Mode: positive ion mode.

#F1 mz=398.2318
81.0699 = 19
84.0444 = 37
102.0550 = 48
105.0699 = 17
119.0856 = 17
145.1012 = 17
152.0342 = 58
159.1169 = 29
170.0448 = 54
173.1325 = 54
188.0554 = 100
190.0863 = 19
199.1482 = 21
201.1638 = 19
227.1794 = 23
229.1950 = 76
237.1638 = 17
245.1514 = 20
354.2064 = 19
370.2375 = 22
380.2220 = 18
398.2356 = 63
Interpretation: Precursor loses H2O to 380.2220, CO to 370.2375. By mass alone: 173.1325 C13H17+, 170.0448 C7H8NO4+, 159.1169 C12H15+, 145.1012 C11H13+, 119.0856 C9H11+, 105.0699 C8H9+, 102.0550 C4H8NO2+, 84.0444 C4H6NO+, 81.0699 C6H9+. Often a marker: 84.0444 (glutamate or glutamine fragment); isomers are possible. No confident formula. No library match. Observed at 4.9 min.

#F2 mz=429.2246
72.0808 = 3
81.0699 = 2
85.0648 = 4 (C5H9O+)
95.0856 = 3 (C7H11+)
109.1012 = 2
113.0597 = 3 (C6H9O2+)
205.0472 = 11 (C9H10NaO4+)
214.1075 = 4
247.1669 = 61 (C14H24NaO2+)
248.1703 = 6
251.1795 = 3 (C19H23+)
269.1901 = 5 (C19H25O+)
271.1671 = 2
287.2004 = 4 (C19H27O2+)
289.1772 = 4 (C16H26NaO3+)
341.2093 = 2
393.2797 = 3
410.2770 = 4
411.2146 = 3 (C23H32NaO5+)
411.2885 = 8
412.2871 = 4
429.2245 = 100 (C23H34NaO6+ precursor)
Interpretation: Ion formula probably C23H34NaO6+. Estimated probability 0.71. Observed at 5.0 min.

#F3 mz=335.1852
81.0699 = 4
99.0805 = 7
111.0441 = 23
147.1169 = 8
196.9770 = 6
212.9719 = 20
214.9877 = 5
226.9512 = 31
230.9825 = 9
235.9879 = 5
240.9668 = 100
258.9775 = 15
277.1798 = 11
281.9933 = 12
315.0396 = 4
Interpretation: Ion formula probably C19H27O5+. This scan alone may not settle the call. Some main peaks are unassigned, so the spectrum may be mixed. Observed at 4.9 min.

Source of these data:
Acquired on: Q Exactive
Study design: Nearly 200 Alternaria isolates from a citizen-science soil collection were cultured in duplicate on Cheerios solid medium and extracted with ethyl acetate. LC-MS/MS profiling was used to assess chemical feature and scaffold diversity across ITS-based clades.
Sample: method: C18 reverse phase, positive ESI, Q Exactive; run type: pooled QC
Project: Chemical and Genetic Fungal Diversity
Keywords: LCMS, ALTERNARIA
